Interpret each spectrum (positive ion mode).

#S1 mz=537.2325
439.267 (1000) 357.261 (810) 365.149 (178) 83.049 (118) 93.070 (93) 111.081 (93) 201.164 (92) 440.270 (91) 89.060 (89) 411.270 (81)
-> Tentative composition C22H42NaO11S+. It comes off at 310 s.
Assigned peaks: 83.049 C5H7O+ | 89.060 C4H9O2+ | 93.070 C7H9+ | 111.081 C7H11O+ | 201.164 C15H21+ | 357.261 C18H38NaO5+ | 411.270 C21H40NaO6+ | 439.267 C22H40NaO7+ (H2O4S lost)
Chance of each structure for C22H42O11S [M+Na]+: CCCCCCCCCCOCCOCCOCCOCCOC(=O)CC(C(=O)O)S(=O)(=O)O (in silico), p=10% | CCCCCCCCCCOCCOCCOCCOCCOC(=O)C(CC(=O)O)S(=O)(=O)O (in silico), p=6% | O=C(CC(C(=O)O)S(=O)(=O)O)OCCCCCCCCCCCCOCCOCCOCCO, p=4% | other, p=80%

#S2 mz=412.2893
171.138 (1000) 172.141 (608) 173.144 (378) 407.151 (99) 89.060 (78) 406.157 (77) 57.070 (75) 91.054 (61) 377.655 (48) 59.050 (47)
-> Small ions: 91.054 C7H7+, 89.060 C4H9O2+, 57.070 C4H9+. It comes off at 310 s.

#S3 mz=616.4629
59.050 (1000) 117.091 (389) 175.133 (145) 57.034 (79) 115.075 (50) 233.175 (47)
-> [M+NH4]+ of C30H62O11, probably PPG (10), CC(O)COC(C)COC(C)COC(C)COC(C)COC(C)COC(C)COC(C)COC(C)COC(C)CO. Likely class: Organooxygen compounds. It comes off at 311 s.
Assigned peaks: 57.034 C3H5O+ | 59.050 C3H7O+ | 115.075 C6H11O2+ | 117.091 C6H13O2+ | 175.133 C9H19O3+ | 233.175 C12H25O4+
Chance of each structure for C30H62O11 [M+NH4]+: PPG (10), CC(O)COC(C)COC(C)COC(C)COC(C)COC(C)COC(C)COC(C)COC(C)COC(C)CO, p=81% | CC(O)COC(C)COC(C)COC(C)COC(C)COCC(C)OCC(C)OCC(C)OCC(C)OCC(C)O, p=6% | other, p=13%

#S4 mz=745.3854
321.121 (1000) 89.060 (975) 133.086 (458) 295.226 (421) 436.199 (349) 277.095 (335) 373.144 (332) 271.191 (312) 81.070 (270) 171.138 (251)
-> Small ions: 89.060 C4H9O2+, 81.070 C6H9+. Commonly read as 89.060 (polyethylene glycol unit), though other structures fit. It comes off at 312 s.

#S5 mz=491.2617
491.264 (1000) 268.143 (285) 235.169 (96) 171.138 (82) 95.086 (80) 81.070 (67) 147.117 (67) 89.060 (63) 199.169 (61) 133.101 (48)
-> Small ions: 147.117 C11H15+, 95.086 C7H11+, 89.060 C4H9O2+, 81.070 C6H9+. Commonly read as 89.060 (polyethylene glycol unit), though other structures fit. It comes off at 312 s.

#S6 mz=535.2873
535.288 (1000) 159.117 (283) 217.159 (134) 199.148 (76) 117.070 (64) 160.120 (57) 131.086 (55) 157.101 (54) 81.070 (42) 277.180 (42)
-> Small ions: 159.117 C12H15+, 157.101 C12H13+, 131.086 C10H11+, 117.070 C9H9+, 81.070 C6H9+. It comes off at 313 s.

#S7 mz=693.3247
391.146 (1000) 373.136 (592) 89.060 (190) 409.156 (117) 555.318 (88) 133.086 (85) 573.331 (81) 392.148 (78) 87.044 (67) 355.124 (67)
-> Formula candidates: C32H54O14P+ (96% of fragment height). Small ions: 89.060 C4H9O2+, 87.044 C4H7O2+. Commonly read as 89.060 (polyethylene glycol unit), though other structures fit. It comes off at 313 s.

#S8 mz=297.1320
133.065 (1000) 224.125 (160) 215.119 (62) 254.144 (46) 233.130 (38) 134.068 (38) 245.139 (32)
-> Tentative composition C15H21O6+. A better scan would help confirm this. It comes off at 314 s.
Assigned peaks: 133.065 C9H9O+

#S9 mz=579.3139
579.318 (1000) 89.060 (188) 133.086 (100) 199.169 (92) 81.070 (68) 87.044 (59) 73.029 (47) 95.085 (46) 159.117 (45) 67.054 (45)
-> Formula candidates: C31H47O10+ (97% of fragment height). Small ions: 159.117 C12H15+, 95.085 C7H11+, 89.060 C4H9O2+, 87.044 C4H7O2+, 81.070 C6H9+, 73.029 C3H5O2+, 67.054 C5H7+. Commonly read as 89.060 (polyethylene glycol unit), though other structures fit. It comes off at 315 s.

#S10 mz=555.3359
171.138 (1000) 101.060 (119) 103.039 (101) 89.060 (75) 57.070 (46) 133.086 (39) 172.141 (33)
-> Tentative composition C26H51O12+. Another ion of the same compound would help confirm this. It comes off at 318 s.
Assigned peaks: 57.070 C4H9+ | 89.060 C4H9O2+ | 101.060 C5H9O2+ | 103.039 C4H7O3+ | 171.138 C10H19O2+

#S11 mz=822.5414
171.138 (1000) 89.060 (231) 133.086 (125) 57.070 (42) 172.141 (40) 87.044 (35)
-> [M+NH4]+ of C38H76O17, probably CCCCCCCC(=O)OCCOCCOCCOCCOCCOCCOCCOCCOCCOCCOCCOCCOCCOCCOCCO. Likely class: Fatty Acyls. It comes off at 320 s.
Assigned peaks: 57.070 C4H9+ (*CCCC) | 89.060 C4H9O2+ (*CCOCCO) | 171.138 C10H19O2+ (*CCOC(=O)CCCCCCC)
Chance of each structure for C38H76O17 [M+NH4]+: CCCCCCCC(=O)OCCOCCOCCOCCOCCOCCOCCOCCOCCOCCOCCOCCOCCOCCOCCO, p=73% | CCCCC(CC)C(=O)OCCOCCOCCOCCOCCOCCOCCOCCOCCOCCOCCOCCOCCOCCOCCO, p=4% | other, p=23%

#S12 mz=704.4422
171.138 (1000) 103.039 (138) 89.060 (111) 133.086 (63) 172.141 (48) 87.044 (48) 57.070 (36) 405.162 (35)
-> Tentatively CCCCCCCC(=O)OCCOCCOCCOCCOCCOCCOCCOCCOCCOCCOCCOCC(=O)O (C32H62O15, [M+NH4]+). Likely class: Carboxylic acids and derivatives. It comes off at 320 s.
Assigned peaks: 87.044 C4H7O2+ | 89.060 C4H9O2+ | 103.039 C4H7O3+ | 171.138 C10H19O2+
Chance of each structure for C32H62O15 [M+NH4]+: CCCCCCCC(=O)OCCOCCOCCOCCOCCOCCOCCOCCOCCOCCOCCOCC(=O)O, p=54% | CCCCCCCC(=O)OCCOC(=O)COCCOCCOCCOCCOCCOCCOCCOCCOCCOCCO (in silico), p=3% | other, p=43%

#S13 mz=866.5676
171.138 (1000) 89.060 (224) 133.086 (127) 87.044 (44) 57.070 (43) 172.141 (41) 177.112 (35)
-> [M+NH4]+ of C40H80O18, probably CCCCCCCC(=O)OCCOCCOCCOCCOCCOCCOCCOCCOCCOCCOCCOCCOCCOCCOCCOCCO. Likely class: Fatty Acyls. It comes off at 321 s.
Assigned peaks: 57.070 C4H9+ (*CCCC) | 87.044 C4H7O2+ | 89.060 C4H9O2+ (*CCOCCO) | 171.138 C10H19O2+ (*CCOC(=O)CCCCCCC)
Chance of each structure for C40H80O18 [M+NH4]+: CCCCCCCC(=O)OCCOCCOCCOCCOCCOCCOCCOCCOCCOCCOCCOCCOCCOCCOCCOCCO, p=73% | other, p=27%

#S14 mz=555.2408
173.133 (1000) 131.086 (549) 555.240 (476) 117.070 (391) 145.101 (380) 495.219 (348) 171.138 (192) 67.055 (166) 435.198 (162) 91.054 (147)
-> Tentative composition C22H44NaO12S+. Another ion of the same compound would help confirm this. It comes off at 322 s.
Assigned peaks: 67.055 C5H7+ | 91.054 C7H7+ | 117.070 C9H9+ | 131.086 C10H11+ | 145.101 C11H13+ | 171.138 C10H19O2+ | 173.133 C13H17+ | 555.240 C22H44NaO12S+ precursor

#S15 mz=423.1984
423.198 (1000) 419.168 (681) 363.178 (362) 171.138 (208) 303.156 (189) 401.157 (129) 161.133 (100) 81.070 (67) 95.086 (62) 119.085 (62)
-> Likely formula C20H32O8 ([M+Na]+, ion C20H32NaO8+). It comes off at 324 s.
Assigned peaks: 81.070 C6H9+ | 95.086 C7H11+ | 119.085 C9H11+ | 161.133 C12H17+ | 171.138 C10H19O2+ | 303.156 C16H24NaO4+ | 363.178 C18H28NaO6+ (C2H4O2 lost) | 423.198 C20H32NaO8+ precursor

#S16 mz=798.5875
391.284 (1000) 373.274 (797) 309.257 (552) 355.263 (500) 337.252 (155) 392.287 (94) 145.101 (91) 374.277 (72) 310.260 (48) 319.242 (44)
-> [2M+NH4]+ of C24H38O4; probably 12-Ketolithocholic acid, CC(CCC(=O)O)C1CCC2C3CCC4CC(O)CCC4(C)C3CC(=O)C12C or a near isomer. Likely class: Steroids and steroid derivatives. Another ion of the same compound would help confirm this. It comes off at 324 s.
Assigned peaks: 145.101 C11H13+ | 309.257 C23H33+ | 319.242 C24H31+ | 337.252 C24H33O+ | 355.263 C24H35O2+ | 373.274 C24H37O3+ | 391.284 C24H39O4+

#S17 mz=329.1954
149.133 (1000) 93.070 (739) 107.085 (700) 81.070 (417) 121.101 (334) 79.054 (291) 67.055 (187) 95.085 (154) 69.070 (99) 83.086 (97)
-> Likely formula C17H28O6 ([M+H]+, ion C17H29O6+). Likely class: Carboxylic acids and derivatives. It comes off at 325 s.
Assigned peaks: 67.055 C5H7+ | 69.070 C5H9+ | 79.054 C6H7+ | 81.070 C6H9+ | 83.086 C6H11+ | 93.070 C7H9+ | 95.085 C7H11+ | 107.085 C8H11+ | 121.101 C9H13+ | 149.133 C11H17+

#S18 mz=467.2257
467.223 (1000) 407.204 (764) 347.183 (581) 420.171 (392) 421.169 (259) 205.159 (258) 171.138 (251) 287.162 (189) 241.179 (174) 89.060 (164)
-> Likely formula C22H36O9 ([M+Na]+, ion C22H36NaO9+). It comes off at 326 s.
Assigned peaks: 89.060 C4H9O2+ | 171.138 C10H19O2+ | 205.159 C14H21O+ | 241.179 C14H25O3+ | 287.162 C16H24NaO3+ | 347.183 C18H28NaO5+ | 407.204 C20H32NaO7+ (C2H4O2 lost) | 467.223 C22H36NaO9+ precursor

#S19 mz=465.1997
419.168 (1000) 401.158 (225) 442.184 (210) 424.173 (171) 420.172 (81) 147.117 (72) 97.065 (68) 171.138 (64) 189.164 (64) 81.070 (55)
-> Small ions: 147.117 C11H15+, 81.070 C6H9+. It comes off at 326 s.

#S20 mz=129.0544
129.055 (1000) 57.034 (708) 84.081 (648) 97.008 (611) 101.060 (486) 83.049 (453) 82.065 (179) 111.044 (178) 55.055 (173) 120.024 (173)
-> Precursor loses H2O to 111.044, CO to 101.060, CH2O2 to 83.049, C2H2O3 to 55.055. Small ions: 57.034 C3H5O+, 55.055 C4H7+. It comes off at 327 s.

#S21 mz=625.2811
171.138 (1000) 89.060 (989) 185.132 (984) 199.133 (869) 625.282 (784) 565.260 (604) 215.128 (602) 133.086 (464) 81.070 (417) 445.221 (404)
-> Likely formula C29H46O13 ([M+Na]+, ion C29H46NaO13+). Another ion of the same compound would help confirm this. It comes off at 327 s.
Assigned peaks: 81.070 C6H9+ | 89.060 C4H9O2+ | 171.138 C10H19O2+ | 185.132 C14H17+ | 199.133 C11H19O3+ | 215.128 C11H19O4+ | 445.221 C23H34NaO7+ | 565.260 C27H42NaO11+ (C2H4O2 lost) | 625.282 C29H46NaO13+ precursor

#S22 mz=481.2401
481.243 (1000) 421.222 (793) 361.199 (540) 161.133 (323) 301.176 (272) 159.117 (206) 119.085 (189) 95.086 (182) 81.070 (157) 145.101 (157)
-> Tentative composition C23H38NaO9+. It comes off at 327 s.
Assigned peaks: 81.070 C6H9+ | 95.086 C7H11+ | 119.085 C9H11+ | 145.101 C11H13+ | 159.117 C12H15+ | 161.133 C12H17+ | 301.176 C17H26NaO3+ | 481.243 C23H38NaO9+ precursor

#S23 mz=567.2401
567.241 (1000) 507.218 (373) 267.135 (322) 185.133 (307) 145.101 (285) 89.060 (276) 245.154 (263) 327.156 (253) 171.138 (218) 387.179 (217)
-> Tentative composition C26H40NaO12+. It comes off at 328 s.
Assigned peaks: 89.060 C4H9O2+ | 145.101 C11H13+ | 171.138 C10H19O2+ | 185.133 C14H17+ | 245.154 C16H21O2+ | 267.135 C16H20NaO2+ | 327.156 C18H24NaO4+ | 387.179 C20H28NaO6+ | 507.218 C24H36NaO10+ (C2H4O2 lost) | 567.241 C26H40NaO12+ precursor

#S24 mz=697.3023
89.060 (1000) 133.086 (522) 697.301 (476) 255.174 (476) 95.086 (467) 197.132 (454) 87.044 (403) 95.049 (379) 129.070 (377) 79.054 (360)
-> Formula candidates: C29H49N2O17+ (100% of fragment height); C41H45O10+ (100% of fragment height). If C29H49N2O17+: assigned ions: 255.174 C18H23O+, 197.132 C15H17+, 129.070 C10H9+, 95.086 C7H11+, 95.049 C6H7O+, 89.060 C4H9O2+, 87.044 C4H7O2+, 79.054 C6H7+. It comes off at 328 s.

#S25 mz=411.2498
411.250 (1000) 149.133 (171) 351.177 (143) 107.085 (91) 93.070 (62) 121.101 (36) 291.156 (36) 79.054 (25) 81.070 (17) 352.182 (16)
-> Tentative composition C24H36NaO4+. It comes off at 328 s.
Assigned peaks: 79.054 C6H7+ | 81.070 C6H9+ | 93.070 C7H9+ | 107.085 C8H11+ | 121.101 C9H13+ | 149.133 C11H17+ | 291.156 C15H24NaO4+ | 411.250 C24H36NaO4+ precursor

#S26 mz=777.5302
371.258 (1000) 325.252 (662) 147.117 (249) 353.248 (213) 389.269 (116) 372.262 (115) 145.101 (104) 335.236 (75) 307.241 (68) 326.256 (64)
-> Tentative composition C48H73O8+. A better scan would help confirm this. It comes off at 329 s.
Assigned peaks: 145.101 C11H13+ | 147.117 C11H15+ | 307.241 C23H31+ | 325.252 C23H33O+ | 335.236 C24H31O+ | 353.248 C24H33O2+ | 371.258 C24H35O3+ | 389.269 C24H37O4+

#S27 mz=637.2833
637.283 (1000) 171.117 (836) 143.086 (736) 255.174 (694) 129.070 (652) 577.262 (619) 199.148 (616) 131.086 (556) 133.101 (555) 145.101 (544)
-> Tentative composition C30H46NaO13+. It comes off at 330 s.
Assigned peaks: 129.070 C10H9+ | 131.086 C10H11+ | 143.086 C11H11+ | 145.101 C11H13+ | 171.117 C13H15+ | 199.148 C15H19+ | 255.174 C18H23O+ | 577.262 C28H42NaO11+ (C2H4O2 lost) | 637.283 C30H46NaO13+ precursor

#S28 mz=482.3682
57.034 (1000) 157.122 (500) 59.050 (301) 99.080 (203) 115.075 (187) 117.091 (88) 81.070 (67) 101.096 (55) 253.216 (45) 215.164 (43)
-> Likely formula C24H48O8 ([M+NH4]+, ion C24H52NO8+). It comes off at 331 s.
Assigned peaks: 57.034 C3H5O+ | 59.050 C3H7O+ | 81.070 C6H9+ | 99.080 C6H11O+ | 101.096 C6H13O+ | 115.075 C6H11O2+ | 117.091 C6H13O2+ | 157.122 C9H17O2+ | 215.164 C12H23O3+ | 253.216 C16H29O2+
Chance of each structure for C24H48O8 [M+NH4]+: C=CCOCC(C)OCC(C)OCC(C)OCC(C)OCC(C)OCC(C)OCC(C)O (in silico), p=10% | 1,5,9,13,17,21,25,29-octaoxacyclodotriacontane, C1COCCCOCCCOCCCOCCCOCCCOCCCOCCCOC1, p=8% | other, p=82%

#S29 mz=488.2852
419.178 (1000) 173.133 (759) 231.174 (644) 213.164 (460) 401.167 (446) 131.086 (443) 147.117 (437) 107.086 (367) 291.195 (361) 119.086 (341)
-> Likely formula C24H38O9 ([M+NH4]+, ion C24H42NO9+). It comes off at 331 s.
Assigned peaks: 107.086 C8H11+ | 119.086 C9H11+ | 131.086 C10H11+ | 147.117 C11H15+ | 173.133 C13H17+ | 213.164 C16H21+ | 231.174 C16H23O+ | 291.195 C18H27O3+

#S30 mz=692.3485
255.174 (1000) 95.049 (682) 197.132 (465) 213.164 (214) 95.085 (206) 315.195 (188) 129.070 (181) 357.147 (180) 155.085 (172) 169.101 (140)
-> Formula candidates: C32H54NO15+ (100% of fragment height). Small ions: 169.101 C13H13+, 155.085 C12H11+, 129.070 C10H9+, 95.085 C7H11+. It comes off at 332 s.

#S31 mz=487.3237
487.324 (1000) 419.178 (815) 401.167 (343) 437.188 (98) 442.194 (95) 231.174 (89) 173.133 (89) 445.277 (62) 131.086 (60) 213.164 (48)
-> Tentative composition C24H48NaO8+. Another ion of the same compound would help confirm this. Much of the strong signal is not assigned to this ion. It comes off at 332 s.

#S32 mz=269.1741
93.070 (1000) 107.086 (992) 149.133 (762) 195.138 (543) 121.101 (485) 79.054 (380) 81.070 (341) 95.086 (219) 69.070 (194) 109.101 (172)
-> Likely formula C15H24O4 ([M+H]+, ion C15H25O4+). It comes off at 332 s.
Assigned peaks: 69.070 C5H9+ | 79.054 C6H7+ | 81.070 C6H9+ | 93.070 C7H9+ | 95.086 C7H11+ | 107.086 C8H11+ | 109.101 C8H13+ | 121.101 C9H13+ | 149.133 C11H17+ | 195.138 C12H19O2+ (C3H6O2 lost)

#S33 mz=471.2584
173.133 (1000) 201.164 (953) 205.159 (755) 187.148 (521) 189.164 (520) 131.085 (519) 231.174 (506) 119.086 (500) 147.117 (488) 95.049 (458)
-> Tentative composition C24H39O9+. It comes off at 333 s.
Assigned peaks: 95.049 C6H7O+ | 119.086 C9H11+ | 131.085 C10H11+ | 147.117 C11H15+ | 173.133 C13H17+ | 187.148 C14H19+ | 189.164 C14H21+ | 201.164 C15H21+ | 205.159 C14H21O+ | 231.174 C16H23O+

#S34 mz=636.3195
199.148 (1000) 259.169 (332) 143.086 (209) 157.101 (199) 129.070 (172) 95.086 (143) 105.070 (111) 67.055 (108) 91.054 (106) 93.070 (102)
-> Small ions: 157.101 C12H13+, 143.086 C11H11+, 129.070 C10H9+, 105.070 C8H9+, 95.086 C7H11+, 93.070 C7H9+, 91.054 C7H7+, 67.055 C5H7+. It comes off at 333 s.

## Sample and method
Sample origin: Homo sapiens
Mass spectrometer: Q Exactive
Study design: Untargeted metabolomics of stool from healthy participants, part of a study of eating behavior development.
Run details: material: stool; extract: ethanol-water (9:1); method: C18 RP-UHPLC, Q Exactive, positive mode; clinical group: healthy
Title: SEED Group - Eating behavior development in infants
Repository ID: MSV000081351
